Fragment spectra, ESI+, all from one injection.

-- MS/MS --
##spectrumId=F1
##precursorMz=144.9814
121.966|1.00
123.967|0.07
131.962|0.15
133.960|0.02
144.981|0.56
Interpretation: Likely inorganic or metal-containing ion. Estimated probability 0.80. RT = 11.0 min

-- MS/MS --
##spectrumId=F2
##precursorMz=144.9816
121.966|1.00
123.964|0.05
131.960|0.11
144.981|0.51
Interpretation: Likely inorganic or metal-containing ion. Estimated probability 0.80. RT = 10.9 min

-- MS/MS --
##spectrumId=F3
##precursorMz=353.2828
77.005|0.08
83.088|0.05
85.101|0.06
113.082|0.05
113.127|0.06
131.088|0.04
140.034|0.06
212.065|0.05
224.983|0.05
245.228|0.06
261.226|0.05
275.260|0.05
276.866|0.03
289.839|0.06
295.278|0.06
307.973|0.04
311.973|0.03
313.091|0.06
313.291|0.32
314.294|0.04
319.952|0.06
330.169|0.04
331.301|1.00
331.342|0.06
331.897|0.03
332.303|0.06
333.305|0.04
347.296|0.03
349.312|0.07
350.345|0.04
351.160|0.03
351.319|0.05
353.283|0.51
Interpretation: Unknown. RT = 11.0 min

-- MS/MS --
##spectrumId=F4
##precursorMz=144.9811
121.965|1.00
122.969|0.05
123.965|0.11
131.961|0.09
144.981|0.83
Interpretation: Likely inorganic or metal-containing ion. Estimated probability 0.80. RT = 11.2 min

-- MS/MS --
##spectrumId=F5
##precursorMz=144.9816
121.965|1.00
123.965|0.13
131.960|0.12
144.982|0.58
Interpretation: Likely inorganic or metal-containing ion. Estimated probability 0.80. RT = 10.9 min

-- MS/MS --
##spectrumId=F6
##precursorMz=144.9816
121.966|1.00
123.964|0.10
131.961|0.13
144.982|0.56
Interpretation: Likely inorganic or metal-containing ion. Estimated probability 0.80. RT = 11.2 min

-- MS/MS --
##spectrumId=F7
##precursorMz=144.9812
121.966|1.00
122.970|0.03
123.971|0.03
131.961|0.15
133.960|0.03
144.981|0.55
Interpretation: Likely inorganic or metal-containing ion. Estimated probability 0.80. RT = 10.9 min

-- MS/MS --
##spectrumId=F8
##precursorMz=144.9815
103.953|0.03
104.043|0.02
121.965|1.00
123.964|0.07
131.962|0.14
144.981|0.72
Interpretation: Likely inorganic or metal-containing ion. Estimated probability 0.80. RT = 11.0 min

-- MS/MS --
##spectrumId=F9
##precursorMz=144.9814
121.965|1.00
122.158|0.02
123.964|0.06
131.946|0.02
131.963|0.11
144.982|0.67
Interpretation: Likely inorganic or metal-containing ion. Estimated probability 0.80. RT = 11.1 min

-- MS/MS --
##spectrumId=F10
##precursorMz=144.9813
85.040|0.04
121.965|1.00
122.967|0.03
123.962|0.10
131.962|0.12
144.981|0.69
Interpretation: Likely inorganic or metal-containing ion. Estimated probability 0.80. RT = 11.0 min

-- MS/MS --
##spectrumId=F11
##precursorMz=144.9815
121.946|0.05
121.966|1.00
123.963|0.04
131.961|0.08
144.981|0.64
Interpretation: Likely inorganic or metal-containing ion. Estimated probability 0.80. RT = 11.2 min

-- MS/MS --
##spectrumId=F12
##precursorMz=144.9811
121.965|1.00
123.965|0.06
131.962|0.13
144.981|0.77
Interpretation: Likely inorganic or metal-containing ion. Estimated probability 0.80. RT = 10.9 min

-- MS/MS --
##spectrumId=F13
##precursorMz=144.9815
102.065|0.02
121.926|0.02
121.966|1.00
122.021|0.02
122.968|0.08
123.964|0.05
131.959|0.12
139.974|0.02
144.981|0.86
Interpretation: Likely inorganic or metal-containing ion. Estimated probability 0.80. RT = 11.1 min

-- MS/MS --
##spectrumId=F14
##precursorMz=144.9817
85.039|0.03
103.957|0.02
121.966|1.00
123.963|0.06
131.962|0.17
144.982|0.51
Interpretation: Likely inorganic or metal-containing ion. Estimated probability 0.80. RT = 11.2 min

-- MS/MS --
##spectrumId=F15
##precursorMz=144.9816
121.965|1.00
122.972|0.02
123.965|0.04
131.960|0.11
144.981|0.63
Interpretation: Likely inorganic or metal-containing ion. Estimated probability 0.80. RT = 10.9 min

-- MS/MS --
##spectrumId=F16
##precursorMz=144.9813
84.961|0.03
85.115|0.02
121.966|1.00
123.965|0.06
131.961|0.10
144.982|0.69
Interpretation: Likely inorganic or metal-containing ion. Estimated probability 0.80. RT = 11.2 min

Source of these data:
Instrument: maXis 4G
Run details: run type: blank
Study: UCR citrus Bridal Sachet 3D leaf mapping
